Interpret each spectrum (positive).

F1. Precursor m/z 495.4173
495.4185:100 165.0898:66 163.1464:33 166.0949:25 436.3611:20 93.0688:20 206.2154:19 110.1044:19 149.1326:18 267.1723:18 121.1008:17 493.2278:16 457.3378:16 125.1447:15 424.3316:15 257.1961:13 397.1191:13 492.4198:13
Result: Low-mass fragments fit 149.1326 C11H17+, 121.1008 C9H13+. Formula: undetermined. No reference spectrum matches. Retention 10.1 min.

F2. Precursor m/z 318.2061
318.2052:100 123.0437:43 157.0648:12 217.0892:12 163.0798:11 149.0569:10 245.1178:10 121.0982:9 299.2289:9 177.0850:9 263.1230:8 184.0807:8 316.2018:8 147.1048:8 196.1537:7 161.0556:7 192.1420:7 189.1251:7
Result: Best ion formula, uncertain: C19H28NO3+. Retention 4.7 min.

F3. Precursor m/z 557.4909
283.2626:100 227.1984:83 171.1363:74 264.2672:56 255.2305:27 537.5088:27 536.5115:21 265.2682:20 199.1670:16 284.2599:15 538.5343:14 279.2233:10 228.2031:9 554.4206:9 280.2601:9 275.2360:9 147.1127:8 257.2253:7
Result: Best ion formula, uncertain: C34H67O5+. The selected precursor is its M+2 isotope peak. (p = 0.57). Retention 9.2 min.

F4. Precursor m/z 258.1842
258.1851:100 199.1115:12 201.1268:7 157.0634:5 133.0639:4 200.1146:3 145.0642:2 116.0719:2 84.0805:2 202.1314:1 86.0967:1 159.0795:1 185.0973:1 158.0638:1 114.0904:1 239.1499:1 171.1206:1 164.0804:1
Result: [M+H]+ of C17H23NO, probably Dextrorphan, CN1CCC23CCCCC2C1Cc1ccc(O)cc13. Likely class: Morphinans. (p = 0.81). Retention 2.9 min.
Possible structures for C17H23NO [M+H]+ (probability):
Dextrorphan, CN1CCC23CCCCC2C1Cc1ccc(O)cc13: 81%
none of these: 19%
Annotated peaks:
84.0805: C5H10N+ tetrahydropyridinium (piperidine type)
86.0967: C5H12N+ (loss of C12H12O)
114.0904: C6H12NO+ (loss of C11H12)
133.0639: C9H9O+ (loss of C8H15N)
145.0642: C10H9O+ (loss of C7H15N)
157.0634: C11H9O+ (loss of C6H15N)
159.0795: C11H11O+ (loss of C6H13N)
199.1115: C14H15O+ (loss of C3H9N)
201.1268: C14H17O+ (loss of C3H7N)
258.1851: C17H24NO+ (precursor)

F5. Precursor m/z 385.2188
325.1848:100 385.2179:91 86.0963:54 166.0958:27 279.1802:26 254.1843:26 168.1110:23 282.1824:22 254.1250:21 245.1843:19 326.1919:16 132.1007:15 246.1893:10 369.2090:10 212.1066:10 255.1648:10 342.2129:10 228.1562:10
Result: Best ion formula, uncertain: C16H29N6O5+. (p = 0.50). Retention 2.9 min.
Annotated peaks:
86.0963: C5H12N+
132.1007: C6H14NO2+
245.1843: C12H25N2O3+ (loss of C4H4N4O2)
246.1893: C10H24N5O2+ (loss of C6H5NO3)
254.1250: C10H16N5O3+ (loss of C6H13NO2)
254.1843: C13H24N3O2+ (loss of C3H5N3O3)
255.1648: C8H23N4O5+ (loss of C8H6N2)
279.1802: C14H23N4O2+ (loss of C2H6N2O3)
282.1824: C14H24N3O3+ (loss of C2H5N3O2)
325.1848: C15H25N4O4+ (loss of CH4N2O)
342.2129: C15H28N5O4+ (loss of HNCO)
385.2179: C16H29N6O5+ (precursor)

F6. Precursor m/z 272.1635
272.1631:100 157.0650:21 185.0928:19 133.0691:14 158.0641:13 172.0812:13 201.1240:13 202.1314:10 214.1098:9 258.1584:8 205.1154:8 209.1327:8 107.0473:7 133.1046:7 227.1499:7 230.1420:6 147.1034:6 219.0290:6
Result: Composition C17H22NO2+; not identified further. This scan alone may not settle the call. Retention 4.0 min.

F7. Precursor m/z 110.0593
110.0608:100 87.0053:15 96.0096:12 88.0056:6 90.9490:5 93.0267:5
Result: Best ion formula, uncertain: C6H8NO+. Retention 1.0 min.

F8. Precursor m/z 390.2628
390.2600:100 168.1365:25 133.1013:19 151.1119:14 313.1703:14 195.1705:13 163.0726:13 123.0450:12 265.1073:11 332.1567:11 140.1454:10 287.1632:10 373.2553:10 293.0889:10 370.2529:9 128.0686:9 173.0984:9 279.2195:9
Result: Best ion formula, uncertain: C23H36NO4+. Retention 4.8 min.

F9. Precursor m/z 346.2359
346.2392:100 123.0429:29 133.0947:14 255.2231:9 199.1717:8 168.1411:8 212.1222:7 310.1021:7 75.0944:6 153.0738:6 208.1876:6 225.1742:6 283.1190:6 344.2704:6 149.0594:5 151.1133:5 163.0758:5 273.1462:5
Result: Best ion formula, uncertain: C21H32NO3+. Retention 5.3 min.

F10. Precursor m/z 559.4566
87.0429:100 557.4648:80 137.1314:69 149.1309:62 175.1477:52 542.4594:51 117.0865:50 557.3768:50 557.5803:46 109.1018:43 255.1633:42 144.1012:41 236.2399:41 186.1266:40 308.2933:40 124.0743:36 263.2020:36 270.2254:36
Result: Best ion formula, uncertain: C32H63O7+. This scan alone may not settle the call. Retention 9.0 min.

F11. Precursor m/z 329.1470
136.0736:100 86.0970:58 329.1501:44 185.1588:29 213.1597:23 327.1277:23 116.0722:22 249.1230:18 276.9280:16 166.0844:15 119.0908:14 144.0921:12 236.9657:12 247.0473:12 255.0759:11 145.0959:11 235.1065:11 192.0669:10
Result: Likely formula C18H20N2O4 ([M+H]+, ion C18H21N2O4+). This scan alone may not settle the call. (p = 0.77). Retention 2.6 min.
Possible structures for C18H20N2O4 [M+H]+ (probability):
Tyr-Phe, NC(Cc1ccc(O)cc1)C(=O)NC(Cc1ccccc1)C(=O)O: 10%
none of these: 90%
Annotated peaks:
86.0970: C5H12N+
145.0959: C6H13N2O2+ (loss of C12H8O2)
166.0844: C9H12NO2+ (loss of C9H9NO2)
235.1065: C12H15N2O3+ (loss of C6H6O)
249.1230: C13H17N2O3+ (loss of C5H4O)
255.0759: C14H11N2O3+ (loss of C4H10O)
329.1501: C18H21N2O4+ (precursor)

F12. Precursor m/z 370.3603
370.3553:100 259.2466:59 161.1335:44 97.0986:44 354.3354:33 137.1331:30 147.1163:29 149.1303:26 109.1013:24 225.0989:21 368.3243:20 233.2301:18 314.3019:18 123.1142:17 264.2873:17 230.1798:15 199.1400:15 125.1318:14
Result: Low-mass fragments fit 137.1331 C10H17+, 125.1318 C9H17+, 109.1013 C8H13+. Formula: undetermined. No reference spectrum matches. Retention 7.0 min.

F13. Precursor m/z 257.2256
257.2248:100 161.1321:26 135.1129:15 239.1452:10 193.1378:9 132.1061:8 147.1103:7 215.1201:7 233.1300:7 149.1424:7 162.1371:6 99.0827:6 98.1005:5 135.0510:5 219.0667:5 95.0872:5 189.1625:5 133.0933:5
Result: Mass differences fit C5H8 to 189.1625. Low-mass fragments fit 161.1321 C12H17+. Formula: undetermined. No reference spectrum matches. Retention 5.0 min.

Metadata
Organism or sample type: Homo sapiens
Instrument: maXis impact HD
Extract: 90% ethanol-water
Method: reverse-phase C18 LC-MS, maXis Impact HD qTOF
Material: stool (fecal swab)
Dataset: American Gut Phase 1 - Metabolomics
Repository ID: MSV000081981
